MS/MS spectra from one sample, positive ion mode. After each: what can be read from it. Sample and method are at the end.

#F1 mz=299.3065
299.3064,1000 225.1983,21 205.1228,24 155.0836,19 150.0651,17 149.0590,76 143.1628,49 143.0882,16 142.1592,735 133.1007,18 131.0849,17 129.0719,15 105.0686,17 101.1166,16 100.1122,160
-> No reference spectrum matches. Tentative formulas, best first: C18H39N2O+ 0.23. By mass alone: 142.1592 C9H20N+, 100.1122 C6H14N+. Retention time: 201 s.

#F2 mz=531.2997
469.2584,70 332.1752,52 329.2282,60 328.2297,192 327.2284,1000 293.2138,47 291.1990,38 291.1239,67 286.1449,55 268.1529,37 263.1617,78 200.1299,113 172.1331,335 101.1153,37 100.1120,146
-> Best ion formula, uncertain: C28H43N4O4S+. (p = 0.61). Retention time: 225 s.
Peaks: 100.1120: C6H14N+; 172.1331: C9H18NO2+; 200.1299: C13H16N2+•; 286.1449: C17H20NO3+; 291.1239: C17H15N4O+; 293.2138: C15H33O3S+; 327.2284: C17H31N2O4+

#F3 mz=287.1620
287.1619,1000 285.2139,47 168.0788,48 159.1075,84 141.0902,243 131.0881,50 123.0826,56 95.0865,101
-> Best ion formula, uncertain: C16H24NaO3+. A better scan would help confirm this. (p = 0.80). Retention time: 232 s.
Peaks: 95.0865: C7H11+ loss of C9H13NaO3; 141.0902: C8H13O2+ loss of C8H11NaO; 168.0788: C9H12O3+•; 287.1619: C16H24NaO3+ (precursor)

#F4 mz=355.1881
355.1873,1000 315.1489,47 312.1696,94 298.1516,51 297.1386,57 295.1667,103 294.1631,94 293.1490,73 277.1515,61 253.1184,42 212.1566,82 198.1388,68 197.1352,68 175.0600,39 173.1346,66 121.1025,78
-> Best ion formula, uncertain: C20H28NaO4+. Retention time: 232 s.

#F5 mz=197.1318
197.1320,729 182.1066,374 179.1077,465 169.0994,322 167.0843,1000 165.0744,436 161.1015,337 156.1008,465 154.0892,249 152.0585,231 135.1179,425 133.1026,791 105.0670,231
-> Best ion formula, uncertain: C15H17+. The call may need more than this one scan. Some main peaks are unassigned, so the spectrum may be mixed. Retention time: 246 s.

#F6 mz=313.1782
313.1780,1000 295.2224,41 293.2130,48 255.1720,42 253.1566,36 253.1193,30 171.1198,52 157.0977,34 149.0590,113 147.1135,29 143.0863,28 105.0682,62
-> Best ion formula, uncertain: C18H26NaO3+. (p = 0.68). Retention time: 260 s.
Structure candidates for C18H26O3 [M+Na]+, most likely first: CC(=O)OC1CCC2(C)C(=CCC3C(=O)C(C)CCC32)C1, p=0.42; other, p=0.58
Peaks: 143.0863: C11H11+ loss of C7H15NaO3; 149.0590: C9H9O2+ loss of C9H17NaO; 253.1193: C15H18NaO2+ loss of C3H8O; 253.1566: C16H22NaO+ loss of C2H4O2; 255.1720: C16H24NaO+ loss of C2H2O2; 313.1780: C18H26NaO3+ (precursor)

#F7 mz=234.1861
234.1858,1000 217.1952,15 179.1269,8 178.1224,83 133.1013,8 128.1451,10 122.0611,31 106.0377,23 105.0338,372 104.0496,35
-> Tentatively N,N-dibutylbenzamide, CCCCN(CCCC)C(=O)c1ccccc1 (C15H23NO, [M+H]+). Likely class: Benzene and substituted derivatives. (p = 0.51). Retention time: 270 s.
Structure candidates for C15H23NO [M+H]+, most likely first: N,N-dibutylbenzamide, CCCCN(CCCC)C(=O)c1ccccc1, p=0.51; other, p=0.49
Peaks: 104.0496: C7H6N+ loss of C8H18O; 105.0338: C7H5O+ loss of C8H19N; 178.1224: C11H16NO+ loss of C4H8; 234.1858: C15H24NO+ (precursor)

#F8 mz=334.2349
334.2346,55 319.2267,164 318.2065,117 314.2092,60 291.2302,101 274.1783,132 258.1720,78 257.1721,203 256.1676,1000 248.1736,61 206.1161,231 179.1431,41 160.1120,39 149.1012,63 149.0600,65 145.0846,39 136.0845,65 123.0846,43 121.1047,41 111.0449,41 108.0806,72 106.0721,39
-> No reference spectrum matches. Formula: undetermined. Losses from the precursor: HNCO to 291.2302. By mass alone: 108.0806 C7H10N+. Retention time: 271 s.

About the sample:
Organism: Cyanobacteria
Acquired on: maXis
Project: Cyanobacteria Plate 32 33 34
